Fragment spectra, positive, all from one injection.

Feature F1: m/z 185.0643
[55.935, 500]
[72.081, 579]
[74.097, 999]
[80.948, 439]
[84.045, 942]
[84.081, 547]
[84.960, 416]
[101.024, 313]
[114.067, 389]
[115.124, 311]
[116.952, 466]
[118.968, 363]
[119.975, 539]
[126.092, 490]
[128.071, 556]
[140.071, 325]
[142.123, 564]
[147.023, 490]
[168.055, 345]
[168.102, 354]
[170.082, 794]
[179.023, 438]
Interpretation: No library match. No formula scored well. Low-mass fragments fit 114.067 C4H8N3O+. Retention time: 0.4 min.

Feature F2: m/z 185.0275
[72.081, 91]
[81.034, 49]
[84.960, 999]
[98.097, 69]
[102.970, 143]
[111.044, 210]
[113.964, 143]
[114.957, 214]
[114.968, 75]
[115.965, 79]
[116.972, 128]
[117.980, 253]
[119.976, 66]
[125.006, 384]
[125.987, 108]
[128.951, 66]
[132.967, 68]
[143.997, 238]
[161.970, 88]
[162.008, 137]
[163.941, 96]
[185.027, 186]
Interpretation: Likely inorganic or metal-containing ion. Retention time: 0.7 min.

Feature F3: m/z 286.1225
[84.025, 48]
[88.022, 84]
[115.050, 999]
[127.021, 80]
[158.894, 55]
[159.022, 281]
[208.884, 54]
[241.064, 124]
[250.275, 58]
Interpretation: Ion formula probably C12H20N3O3S+. Retention time: 1.0 min.
Assigned peaks: 241.064 C10H13N2O3S+ (loss of C2H7N) | 159.022 C5H7N2O2S+ | 127.021 C6H7OS+ | 115.050 C4H7N2O2+ | 88.022 C3H6NS+

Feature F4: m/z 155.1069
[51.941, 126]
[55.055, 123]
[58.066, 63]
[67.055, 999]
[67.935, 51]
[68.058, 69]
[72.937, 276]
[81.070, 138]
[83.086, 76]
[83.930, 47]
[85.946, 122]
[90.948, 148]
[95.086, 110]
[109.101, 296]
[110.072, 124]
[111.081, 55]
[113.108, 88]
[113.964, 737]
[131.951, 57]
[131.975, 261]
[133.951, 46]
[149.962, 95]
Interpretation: The ion is C9H15O2+. Another ion of the same compound would help confirm this. Retention time: 2.5 min.

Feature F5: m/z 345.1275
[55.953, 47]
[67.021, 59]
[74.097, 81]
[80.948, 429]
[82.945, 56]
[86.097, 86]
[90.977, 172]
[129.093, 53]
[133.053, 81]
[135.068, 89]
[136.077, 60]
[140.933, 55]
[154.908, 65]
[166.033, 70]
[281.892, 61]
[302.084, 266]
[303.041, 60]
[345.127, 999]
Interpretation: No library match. No formula scored well. Low-mass fragments fit 136.077 C8H10NO+, 86.097 C5H12N+, 74.097 C4H12N+. Retention time: 2.9 min.

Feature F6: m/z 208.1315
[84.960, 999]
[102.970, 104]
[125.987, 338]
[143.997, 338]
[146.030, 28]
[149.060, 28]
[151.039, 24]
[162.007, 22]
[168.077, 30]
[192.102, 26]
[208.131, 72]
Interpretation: Ion formula probably C10H19NNaO2+. Another ion of the same compound would help confirm this. Much of the strong signal is not assigned to this ion. Retention time: 3.1 min.

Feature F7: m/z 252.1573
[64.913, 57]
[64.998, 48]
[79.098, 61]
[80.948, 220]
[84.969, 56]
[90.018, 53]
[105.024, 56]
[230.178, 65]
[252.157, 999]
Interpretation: The ion is C12H23NNaO3+. Another ion of the same compound would help confirm this. Retention time: 3.5 min.

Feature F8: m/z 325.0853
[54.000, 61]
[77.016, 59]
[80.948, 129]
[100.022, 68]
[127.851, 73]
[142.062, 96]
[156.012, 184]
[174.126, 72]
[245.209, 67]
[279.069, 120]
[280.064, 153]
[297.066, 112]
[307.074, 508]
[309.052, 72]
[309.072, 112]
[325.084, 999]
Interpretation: Ion formula probably C17H14ClN4O+. Retention time: 3.7 min.

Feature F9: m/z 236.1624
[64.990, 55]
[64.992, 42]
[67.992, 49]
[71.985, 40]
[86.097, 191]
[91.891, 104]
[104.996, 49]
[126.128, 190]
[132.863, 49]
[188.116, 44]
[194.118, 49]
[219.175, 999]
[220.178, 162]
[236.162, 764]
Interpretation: Ion formula probably C12H23NNaO2+. Another ion of the same compound would help confirm this. Much of the strong signal is not assigned to this ion. Retention time: 3.8 min.

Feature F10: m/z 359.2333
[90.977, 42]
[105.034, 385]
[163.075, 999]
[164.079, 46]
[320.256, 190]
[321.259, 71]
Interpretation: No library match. Tentative formulas, best first: C21H31N2O3+ (51% of fragment height). Retention time: 5.6 min.

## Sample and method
Organism: Homo sapiens
Instrument: Q Exactive
Material: serum
Data set: U19 T1000 Serum Untargeted Metabolomics
